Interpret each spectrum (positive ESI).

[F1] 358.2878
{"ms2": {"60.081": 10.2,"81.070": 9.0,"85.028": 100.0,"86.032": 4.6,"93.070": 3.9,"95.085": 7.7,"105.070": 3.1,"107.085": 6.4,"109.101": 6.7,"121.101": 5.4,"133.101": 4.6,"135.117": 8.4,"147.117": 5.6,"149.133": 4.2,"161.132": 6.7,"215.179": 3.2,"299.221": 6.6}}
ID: Low-mass fragments fit 161.132 C12H17+, 147.117 C11H15+, 135.117 C10H15+, 121.101 C9H13+, 109.101 C8H13+, 107.085 C8H11+, 95.085 C7H11+, 85.028 C4H5O2+, 81.070 C6H9+, 60.081 C3H10N+. Possible markers: 85.028 (the acylcarnitine marker). Retention 295 s.

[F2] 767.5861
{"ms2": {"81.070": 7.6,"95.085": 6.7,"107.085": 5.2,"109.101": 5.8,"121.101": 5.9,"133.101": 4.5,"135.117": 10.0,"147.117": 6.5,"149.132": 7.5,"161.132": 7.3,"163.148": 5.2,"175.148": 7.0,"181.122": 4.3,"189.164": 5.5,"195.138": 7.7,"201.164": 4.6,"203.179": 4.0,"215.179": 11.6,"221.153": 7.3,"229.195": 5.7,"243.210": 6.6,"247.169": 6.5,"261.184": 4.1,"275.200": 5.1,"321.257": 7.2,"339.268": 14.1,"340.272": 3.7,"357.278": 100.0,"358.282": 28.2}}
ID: Tentative composition C48H79O7+. Another ion of the same compound would help confirm this. Retention 301 s.
Peak formulas, by exact mass: 81.070 C6H9+; 95.085 C7H11+; 107.085 C8H11+; 109.101 C8H13+; 121.101 C9H13+; 133.101 C10H13+; 135.117 C10H15+; 147.117 C11H15+; 149.132 C11H17+; 161.132 C12H17+; 163.148 C12H19+; 175.148 C13H19+; 181.122 C11H17O2+; 189.164 C14H21+; 195.138 C12H19O2+; 201.164 C15H21+; 203.179 C15H23+; 215.179 C16H23+; 221.153 C14H21O2+; 229.195 C17H25+; 243.210 C18H27+; 247.169 C16H23O2+; 261.184 C17H25O2+; 275.200 C18H27O2+; 321.257 C24H33+; 339.268 C24H35O+; 357.278 C24H37O2+

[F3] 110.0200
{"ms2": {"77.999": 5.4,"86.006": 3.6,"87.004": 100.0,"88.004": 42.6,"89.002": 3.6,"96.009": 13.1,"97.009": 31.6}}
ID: Probably not a sample metabolite as such: magnesium adduct ion, MgC2H4N3O+. This scan alone may not settle the call. Retention 307 s.

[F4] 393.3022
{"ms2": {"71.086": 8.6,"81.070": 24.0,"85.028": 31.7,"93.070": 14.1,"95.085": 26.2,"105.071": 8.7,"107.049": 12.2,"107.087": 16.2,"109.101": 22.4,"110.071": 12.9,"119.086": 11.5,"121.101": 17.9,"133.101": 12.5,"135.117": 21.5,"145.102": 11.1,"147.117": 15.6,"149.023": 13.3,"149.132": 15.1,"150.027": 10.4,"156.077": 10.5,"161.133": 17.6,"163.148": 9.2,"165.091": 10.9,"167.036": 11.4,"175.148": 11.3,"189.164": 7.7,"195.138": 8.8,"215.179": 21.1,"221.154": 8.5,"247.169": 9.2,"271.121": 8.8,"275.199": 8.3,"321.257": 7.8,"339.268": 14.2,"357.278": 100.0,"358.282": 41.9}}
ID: C24H41O4+; most likely C24H40O4 as [M+H]+. No structure assigned. Retention 301 s.
Possible structures (probability): Hyodeoxycholic acid, CC(CCC(=O)O)C1CCC2C3CC(O)C4CC(O)CCC4(C)C3CCC12C as [M+H]+ 7%; 1beta,3alpha-Dihydroxy-5beta-cholan-24-oic Acid, CC(CCC(=O)O)C1CCC2C3CCC4CC(O)CC(O)C4(C)C3CCC12C as [M+H]+ 6%; Deoxycholic acid, CC(CCC(=O)O)C1CCC2C3CCC4CC(O)CCC4(C)C3CC(O)C12C as [M+H]+ 6%; CC(CCC(=O)O)C1CCC(C)C2C(O)CC3CC(O)CCC3(C)C2CC(O)C1 as [M+H-H2O]+ 6%; CC(CCC(=O)O)C1CCC2C3CCC4CC(O)CCC4(C)C3C(O)CC12C as [M+H]+ 5%; other 70%
Peak formulas, by exact mass: 71.086 C5H11+; 81.070 C6H9+; 85.028 C4H5O2+; 93.070 C7H9+; 95.085 C7H11+; 105.071 C8H9+; 107.049 C7H7O+; 107.087 C8H11+; 109.101 C8H13+; 119.086 C9H11+; 121.101 C9H13+; 133.101 C10H13+; 135.117 C10H15+; 145.102 C11H13+; 147.117 C11H15+; 149.023 C8H5O3+; 149.132 C11H17+; 161.133 C12H17+; 163.148 C12H19+; 165.091 C10H13O2+; 175.148 C13H19+; 189.164 C14H21+; 195.138 C12H19O2+ (loss of C12H22O2); 215.179 C16H23+ (loss of C8H18O4); 221.154 C14H21O2+ (loss of C10H20O2); 247.169 C16H23O2+ (loss of C8H18O2); 275.199 C18H27O2+ (loss of C6H14O2); 321.257 C24H33+ (loss of H8O4); 339.268 C24H35O+ (loss of 3 H2O); 357.278 C24H37O2+ (loss of 2 H2O)

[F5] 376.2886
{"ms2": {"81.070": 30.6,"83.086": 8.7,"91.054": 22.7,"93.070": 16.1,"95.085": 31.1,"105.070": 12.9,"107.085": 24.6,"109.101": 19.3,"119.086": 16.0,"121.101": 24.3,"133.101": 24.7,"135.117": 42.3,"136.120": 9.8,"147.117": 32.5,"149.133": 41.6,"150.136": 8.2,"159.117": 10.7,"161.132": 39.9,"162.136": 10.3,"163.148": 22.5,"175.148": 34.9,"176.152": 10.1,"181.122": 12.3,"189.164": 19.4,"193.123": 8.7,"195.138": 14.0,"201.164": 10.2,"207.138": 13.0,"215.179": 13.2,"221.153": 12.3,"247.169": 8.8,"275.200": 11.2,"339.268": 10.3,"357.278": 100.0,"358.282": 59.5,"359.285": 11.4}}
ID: Low-mass fragments fit 163.148 C12H19+, 161.132 C12H17+, 159.117 C12H15+, 149.133 C11H17+, 147.117 C11H15+, 135.117 C10H15+, 133.101 C10H13+, 121.101 C9H13+, 119.086 C9H11+, 109.101 C8H13+, 107.085 C8H11+, 105.070 C8H9+, 95.085 C7H11+, 93.070 C7H9+, 91.054 C7H7+, 83.086 C6H11+, 81.070 C6H9+. Possible markers: 91.054 (benzyl or tropylium). Retention 297 s.

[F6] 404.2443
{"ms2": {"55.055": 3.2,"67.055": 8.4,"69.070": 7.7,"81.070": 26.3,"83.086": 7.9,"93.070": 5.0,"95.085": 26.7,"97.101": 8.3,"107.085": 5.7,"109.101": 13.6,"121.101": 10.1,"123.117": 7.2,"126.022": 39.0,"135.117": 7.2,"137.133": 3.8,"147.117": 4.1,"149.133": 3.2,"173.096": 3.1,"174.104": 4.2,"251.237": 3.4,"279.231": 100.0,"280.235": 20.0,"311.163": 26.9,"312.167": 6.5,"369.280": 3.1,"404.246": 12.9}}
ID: Tentative composition C20H38NO5S+. Retention 300 s.
Peak formulas, by exact mass: 67.055 C5H7+; 69.070 C5H9+; 81.070 C6H9+; 83.086 C6H11+; 93.070 C7H9+; 95.085 C7H11+; 97.101 C7H13+; 107.085 C8H11+; 109.101 C8H13+; 121.101 C9H13+; 123.117 C9H15+; 126.022 C2H8NO3S+; 135.117 C10H15+; 147.117 C11H15+; 279.231 C18H31O2+ (loss of C2H7NO3S); 404.246 precursor

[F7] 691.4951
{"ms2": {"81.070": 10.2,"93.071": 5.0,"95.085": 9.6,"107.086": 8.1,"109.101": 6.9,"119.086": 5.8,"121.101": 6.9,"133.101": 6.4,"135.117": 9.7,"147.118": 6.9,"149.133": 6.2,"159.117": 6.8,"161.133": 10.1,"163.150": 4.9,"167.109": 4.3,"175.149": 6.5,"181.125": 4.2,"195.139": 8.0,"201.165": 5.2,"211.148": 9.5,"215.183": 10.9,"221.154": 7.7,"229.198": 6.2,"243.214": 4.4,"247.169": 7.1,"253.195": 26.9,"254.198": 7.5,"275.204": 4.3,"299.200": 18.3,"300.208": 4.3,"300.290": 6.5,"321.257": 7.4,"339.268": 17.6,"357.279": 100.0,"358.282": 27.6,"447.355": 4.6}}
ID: Low-mass fragments fit 161.133 C12H17+, 159.117 C12H15+, 149.133 C11H17+, 147.118 C11H15+, 135.117 C10H15+, 133.101 C10H13+, 121.101 C9H13+, 119.086 C9H11+, 109.101 C8H13+, 107.086 C8H11+, 95.085 C7H11+, 81.070 C6H9+. Retention 307 s.

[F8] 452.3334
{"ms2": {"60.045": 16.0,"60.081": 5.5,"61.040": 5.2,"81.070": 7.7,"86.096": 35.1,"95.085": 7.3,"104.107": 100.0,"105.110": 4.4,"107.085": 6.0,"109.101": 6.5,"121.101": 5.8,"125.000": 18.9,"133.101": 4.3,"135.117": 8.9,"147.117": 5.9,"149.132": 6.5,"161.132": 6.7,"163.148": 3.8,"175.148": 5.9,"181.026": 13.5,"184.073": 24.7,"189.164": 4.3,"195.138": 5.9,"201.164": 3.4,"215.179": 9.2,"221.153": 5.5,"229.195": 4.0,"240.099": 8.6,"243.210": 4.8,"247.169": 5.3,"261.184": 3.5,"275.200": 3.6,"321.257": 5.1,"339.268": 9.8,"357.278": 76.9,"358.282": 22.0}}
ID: Tentative composition C26H46NO5+. This scan alone may not settle the call. Retention 302 s.
Peak formulas, by exact mass: 81.070 C6H9+; 95.085 C7H11+; 107.085 C8H11+; 109.101 C8H13+; 121.101 C9H13+; 133.101 C10H13+; 135.117 C10H15+; 147.117 C11H15+; 149.132 C11H17+; 161.132 C12H17+; 175.148 C13H19+; 184.073 C9H12O4+•; 189.164 C14H21+; 195.138 C12H19O2+; 215.179 C16H23+; 221.153 C14H21O2+; 243.210 C18H27+; 247.169 C16H23O2+; 321.257 C24H33+ (loss of C2H13NO5); 339.268 C24H35O+ (loss of C2H11NO4); 357.278 C24H37O2+ (loss of C2H9NO3)

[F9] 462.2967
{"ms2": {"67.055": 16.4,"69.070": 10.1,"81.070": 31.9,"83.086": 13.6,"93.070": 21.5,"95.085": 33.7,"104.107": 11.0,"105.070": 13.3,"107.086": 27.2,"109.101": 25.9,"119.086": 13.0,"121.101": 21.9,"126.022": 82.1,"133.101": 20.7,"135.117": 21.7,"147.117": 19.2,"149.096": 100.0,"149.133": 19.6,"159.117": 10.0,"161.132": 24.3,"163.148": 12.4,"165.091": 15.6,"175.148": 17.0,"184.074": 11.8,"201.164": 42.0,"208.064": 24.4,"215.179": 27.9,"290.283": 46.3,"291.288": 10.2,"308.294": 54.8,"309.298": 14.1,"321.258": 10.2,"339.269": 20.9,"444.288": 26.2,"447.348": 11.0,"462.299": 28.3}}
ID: Tentative composition C23H45NO6P+. Another ion of the same compound would help confirm this. Retention 311 s.
Peak formulas, by exact mass: 67.055 C5H7+; 69.070 C5H9+; 81.070 C6H9+; 83.086 C6H11+; 93.070 C7H9+; 95.085 C7H11+; 104.107 C5H14NO+; 105.070 C8H9+; 107.086 C8H11+; 109.101 C8H13+; 119.086 C9H11+; 121.101 C9H13+; 133.101 C10H13+; 135.117 C10H15+; 147.117 C11H15+; 149.096 C10H13O+; 149.133 C11H17+; 159.117 C12H15+; 161.132 C12H17+; 163.148 C12H19+; 165.091 C10H13O2+; 175.148 C13H19+; 184.074 C5H15NO4P+; 201.164 C15H21+; 215.179 C16H23+; 290.283 C20H36N+ (loss of C3H9O6P); 308.294 C20H38NO+ (loss of C3H7O5P); 444.288 C23H43NO5P+ (loss of H2O); 462.299 precursor

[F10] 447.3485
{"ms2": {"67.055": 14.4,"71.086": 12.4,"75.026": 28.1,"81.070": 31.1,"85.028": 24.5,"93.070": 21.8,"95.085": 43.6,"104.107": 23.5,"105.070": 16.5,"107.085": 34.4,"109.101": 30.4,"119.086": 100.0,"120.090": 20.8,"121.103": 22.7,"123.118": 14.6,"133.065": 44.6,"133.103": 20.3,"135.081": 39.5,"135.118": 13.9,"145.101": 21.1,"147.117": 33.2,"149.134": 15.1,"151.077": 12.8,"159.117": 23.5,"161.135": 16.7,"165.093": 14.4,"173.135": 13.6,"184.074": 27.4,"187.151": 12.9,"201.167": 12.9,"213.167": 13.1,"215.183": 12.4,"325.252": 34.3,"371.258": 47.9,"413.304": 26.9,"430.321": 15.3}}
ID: Tentative composition C28H47O4+. This scan alone may not settle the call. Retention 295 s.
Possible structures for C28H46O4 [M+H]+ (probability): C=C(CCC(C)C1CCC2C3CC(=O)C4(O)CC(O)CC(O)C4(C)C3CCC12C)C(C)C 26%; C=C1C(=CC=C2CCCC3(C)C2CCC3C(C)COCCCC(C)(C)O)CC(O)CC1O 5%; other 69%
Peak formulas, by exact mass: 67.055 C5H7+; 71.086 C5H11+; 81.070 C6H9+; 85.028 C4H5O2+; 93.070 C7H9+; 95.085 C7H11+; 105.070 C8H9+; 107.085 C8H11+; 109.101 C8H13+; 119.086 C9H11+; 133.065 C9H9O+; 135.081 C9H11O+; 145.101 C11H13+; 147.117 C11H15+; 159.117 C12H15+; 184.074 C9H12O4+•; 413.304 C27H41O3+ (loss of CH6O)

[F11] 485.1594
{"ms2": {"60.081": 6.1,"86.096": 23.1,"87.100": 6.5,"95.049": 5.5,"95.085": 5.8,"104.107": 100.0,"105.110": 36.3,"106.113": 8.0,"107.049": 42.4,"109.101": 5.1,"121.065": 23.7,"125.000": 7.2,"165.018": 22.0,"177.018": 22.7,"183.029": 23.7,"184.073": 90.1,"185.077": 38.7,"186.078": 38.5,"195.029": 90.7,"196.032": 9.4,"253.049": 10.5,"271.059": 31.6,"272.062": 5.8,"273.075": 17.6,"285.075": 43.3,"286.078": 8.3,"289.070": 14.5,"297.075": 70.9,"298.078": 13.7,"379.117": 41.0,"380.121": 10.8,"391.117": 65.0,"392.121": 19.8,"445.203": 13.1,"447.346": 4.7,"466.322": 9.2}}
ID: Low-mass fragments fit 109.101 C8H13+, 104.107 C5H14NO+, 95.085 C7H11+, 86.096 C5H12N+, 60.081 C3H10N+. Possible markers: 104.107 (choline). Retention 304 s.

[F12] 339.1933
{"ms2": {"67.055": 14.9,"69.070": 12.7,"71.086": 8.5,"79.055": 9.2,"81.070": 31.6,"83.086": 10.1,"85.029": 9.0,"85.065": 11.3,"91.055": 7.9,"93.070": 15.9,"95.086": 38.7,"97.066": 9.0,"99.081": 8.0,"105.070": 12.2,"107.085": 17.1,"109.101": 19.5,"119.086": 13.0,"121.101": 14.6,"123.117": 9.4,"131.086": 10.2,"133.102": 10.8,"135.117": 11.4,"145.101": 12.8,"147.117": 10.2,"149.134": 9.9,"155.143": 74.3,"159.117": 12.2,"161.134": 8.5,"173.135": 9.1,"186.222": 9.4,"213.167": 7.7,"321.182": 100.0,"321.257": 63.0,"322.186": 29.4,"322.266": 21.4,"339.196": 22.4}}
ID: [M+Na]+ of C20H28O3; best candidate, uncertain: CC(C)(O)c1ccc2c(c1)CCC1C(C)(C(=O)O)CCCC21C. Retention 308 s.
Possible structures for C20H28O3 [M+Na]+ (probability): CC(C)(O)c1ccc2c(c1)CCC1C(C)(C(=O)O)CCCC21C 52%; CC(C)c1ccc2c(c1)C(O)CC1C(C)(C(=O)O)CCCC21C 10%; CC(C)c1ccc2c(c1)CCC1C(C)(C(=O)O)CC(O)CC21C 3%; other 35%
Peak formulas, by exact mass: 67.055 C5H7+; 69.070 C5H9+; 71.086 C5H11+; 79.055 C6H7+; 81.070 C6H9+; 83.086 C6H11+; 85.029 C4H5O2+; 85.065 C5H9O+; 91.055 C7H7+; 93.070 C7H9+; 95.086 C7H11+; 97.066 C6H9O+; 99.081 C6H11O+; 105.070 C8H9+; 107.085 C8H11+; 109.101 C8H13+; 119.086 C9H11+; 121.101 C9H13+; 123.117 C9H15+; 131.086 C10H11+; 133.102 C10H13+; 135.117 C10H15+; 145.101 C11H13+ (loss of C9H15NaO3); 147.117 C11H15+ (loss of C9H13NaO3); 155.143 C10H19O+ (loss of C10H9NaO2); 159.117 C12H15+ (loss of C8H13NaO3); 321.182 C20H26NaO2+ (loss of H2O); 339.196 precursor

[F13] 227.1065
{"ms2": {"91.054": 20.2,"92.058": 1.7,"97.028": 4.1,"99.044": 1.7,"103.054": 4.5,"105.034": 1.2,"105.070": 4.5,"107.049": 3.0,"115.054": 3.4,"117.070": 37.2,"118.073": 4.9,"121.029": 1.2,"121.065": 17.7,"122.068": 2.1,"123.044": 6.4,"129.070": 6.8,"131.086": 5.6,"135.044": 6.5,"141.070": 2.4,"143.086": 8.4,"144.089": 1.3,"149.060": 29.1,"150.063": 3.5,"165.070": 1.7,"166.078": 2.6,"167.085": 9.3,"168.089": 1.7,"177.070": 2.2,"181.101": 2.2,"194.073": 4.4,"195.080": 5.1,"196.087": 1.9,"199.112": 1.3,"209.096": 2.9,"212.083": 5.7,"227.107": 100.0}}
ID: [M+H]+ of C15H14O2; best candidate, uncertain: Pinosylvin methyl ether, COc1cc(O)cc(C=Cc2ccccc2)c1. Class: Stilbenes. Retention 295 s.
Possible structures for C15H14O2 [M+H]+ (probability): Pinosylvin methyl ether, COc1cc(O)cc(C=Cc2ccccc2)c1 65%; C=C1C(OC)=CC(=O)C1C=Cc1ccccc1 4%; 5-methoxy-2-[(E)-2-phenylethenyl]phenol, COc1ccc(C=Cc2ccccc2)c(O)c1 3%; other 28%
Peak formulas, by exact mass: 91.054 C7H7+ (loss of C8H8O2); 97.028 C5H5O2+ (loss of C10H10); 99.044 C5H7O2+ (loss of C10H8); 103.054 C8H7+ (loss of C7H8O2); 105.070 C8H9+ (loss of C7H6O2); 107.049 C7H7O+ (loss of C8H8O); 115.054 C9H7+ (loss of C6H8O2); 117.070 C9H9+ (loss of C6H6O2); 121.065 C8H9O+ (loss of C7H6O); 123.044 C7H7O2+ (loss of C8H8); 129.070 C10H9+ (loss of C5H6O2); 131.086 C10H11+ (loss of C5H4O2); 135.044 C8H7O2+ (loss of C7H8); 141.070 C11H9+ (loss of C4H6O2); 143.086 C11H11+ (loss of C4H4O2); 149.060 C9H9O2+ (loss of C6H6); 165.070 C13H9+ (loss of C2H6O2); 167.085 C13H11+ (loss of C2H4O2); 177.070 C14H9+ (loss of CH6O2); 181.101 C14H13+ (loss of CH2O2); 194.073 C14H10O+•; 195.080 C14H11O+ (loss of CH4O); 209.096 C15H13O+ (loss of H2O); 212.083 C14H12O2+•; 227.107 precursor

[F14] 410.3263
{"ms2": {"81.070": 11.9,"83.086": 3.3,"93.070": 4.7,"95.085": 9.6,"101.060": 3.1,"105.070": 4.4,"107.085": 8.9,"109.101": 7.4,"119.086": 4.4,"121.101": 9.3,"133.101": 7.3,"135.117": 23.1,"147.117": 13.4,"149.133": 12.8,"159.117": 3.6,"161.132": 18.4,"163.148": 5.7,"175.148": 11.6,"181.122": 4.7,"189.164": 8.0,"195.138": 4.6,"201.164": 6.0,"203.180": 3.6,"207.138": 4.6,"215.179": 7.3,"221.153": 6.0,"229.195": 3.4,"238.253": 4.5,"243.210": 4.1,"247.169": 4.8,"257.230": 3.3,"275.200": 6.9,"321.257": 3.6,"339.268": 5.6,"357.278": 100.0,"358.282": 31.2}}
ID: [M+NH4]+ of C24H40O4; probably Deoxycholic acid, CC(CCC(=O)O)C1CCC2C3CCC4CC(O)CCC4(C)C3CC(O)C12C or a near isomer. Class: Steroids and steroid derivatives. Retention 298 s.
Possible structures for C24H40O4 [M+NH4]+ (probability): Deoxycholic acid, CC(CCC(=O)O)C1CCC2C3CCC4CC(O)CCC4(C)C3CC(O)C12C 41%; Hyodeoxycholic acid, CC(CCC(=O)O)C1CCC2C3CC(O)C4CC(O)CCC4(C)C3CCC12C 8%; ChenoDeoxyCholic acid, CC(CCC(=O)O)C1CCC2C3C(O)CC4CC(O)CCC4(C)C3CCC12C 8%; CC(CCC(=O)O)C1CCC2C3CCC4CC(O)CCC4(C)C3C(O)CC12C 4%; 11beta,12beta-Dihydroxy-5beta-cholan-24-oic Acid, CC(CCC(=O)O)C1CCC2C3CCC4CCCCC4(C)C3C(O)C(O)C12C 4%; other 35%
Peak formulas, by exact mass: 81.070 C6H9+; 93.070 C7H9+; 95.085 C7H11+; 105.070 C8H9+; 107.085 C8H11+; 109.101 C8H13+; 119.086 C9H11+; 121.101 C9H13+; 133.101 C10H13+; 135.117 C10H15+; 147.117 C11H15+; 149.133 C11H17+; 161.132 C12H17+; 163.148 C12H19+; 175.148 C13H19+; 181.122 C11H17O2+; 189.164 C14H21+; 195.138 C12H19O2+; 201.164 C15H21+; 207.138 C13H19O2+; 215.179 C16H23+ (loss of C8H21NO4); 221.153 C14H21O2+ (loss of C10H23NO2); 238.253 C16H32N+ (loss of C8H12O4); 339.268 C24H35O+ (loss of H9NO3); 357.278 C24H37O2+ (loss of 2 H2O + NH3)

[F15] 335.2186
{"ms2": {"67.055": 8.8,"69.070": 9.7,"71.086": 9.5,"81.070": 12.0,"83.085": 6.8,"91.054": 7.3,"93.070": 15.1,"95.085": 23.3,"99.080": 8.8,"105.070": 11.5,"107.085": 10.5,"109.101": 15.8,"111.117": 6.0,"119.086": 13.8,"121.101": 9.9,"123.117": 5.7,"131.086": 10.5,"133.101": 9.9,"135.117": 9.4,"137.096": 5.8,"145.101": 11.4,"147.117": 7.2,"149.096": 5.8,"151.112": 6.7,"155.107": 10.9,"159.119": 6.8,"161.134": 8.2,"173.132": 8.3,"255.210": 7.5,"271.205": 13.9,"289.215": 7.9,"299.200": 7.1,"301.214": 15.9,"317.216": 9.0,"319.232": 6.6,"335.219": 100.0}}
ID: A weak lead: FA 18:2;O2, C18H32O4, [M+Na]+. Retention 299 s.
Peak formulas, by exact mass: 67.055 C5H7+; 69.070 C5H9+; 71.086 C5H11+; 81.070 C6H9+; 83.085 C6H11+; 91.054 C7H7+; 93.070 C7H9+; 95.085 C7H11+; 99.080 C6H11O+; 105.070 C8H9+; 107.085 C8H11+; 109.101 C8H13+; 111.117 C8H15+; 119.086 C9H11+; 121.101 C9H13+; 123.117 C9H15+; 131.086 C10H11+; 133.101 C10H13+; 135.117 C10H15+; 137.096 C9H13O+ (loss of C9H19NaO3); 145.101 C11H13+ (loss of C7H19NaO4); 147.117 C11H15+ (loss of C7H17NaO4); 149.096 C10H13O+ (loss of C8H19NaO3); 151.112 C10H15O+ (loss of C8H17NaO3); 155.107 C9H15O2+ (loss of C9H17NaO2); 173.132 C13H17+ (loss of C5H15NaO4); 271.205 C17H28NaO+ (loss of CH2O2 + H2O); 289.215 C17H30NaO2+ (loss of CH2O2); 335.219 precursor

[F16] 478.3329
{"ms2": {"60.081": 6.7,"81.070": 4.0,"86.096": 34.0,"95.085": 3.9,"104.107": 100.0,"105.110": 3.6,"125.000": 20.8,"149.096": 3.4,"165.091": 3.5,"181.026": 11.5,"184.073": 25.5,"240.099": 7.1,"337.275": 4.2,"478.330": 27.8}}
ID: Tentative composition C24H49NO6P+. Another ion of the same compound would help confirm this. Retention 306 s.
Peak formulas, by exact mass: 60.081 C3H10N+; 86.096 C5H12N+; 104.107 C5H14NO+; 125.000 C2H6O4P+; 181.026 C5H10O5P+; 184.073 C5H15NO4P+; 240.099 C8H19NO5P+; 337.275 C21H37O3+ (loss of C3H12NO3P); 478.330 precursor

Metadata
Organism or sample type: Mus musculus
MS platform: Q-Exactive
Preparation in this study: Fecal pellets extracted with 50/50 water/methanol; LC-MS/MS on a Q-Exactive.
Latitude and longitude as deposited: 32.84 N, 117.26 W
Dose: 8 weeks
Material: feces
Time: collection 3
Genotype: LDLR knockout
Medium: high-fat diet
Setting: On counter
Cage: 4
Extract: 50/50 water/methanol
Treatment: room air control
Data set: Mouse Fecal Metabolites
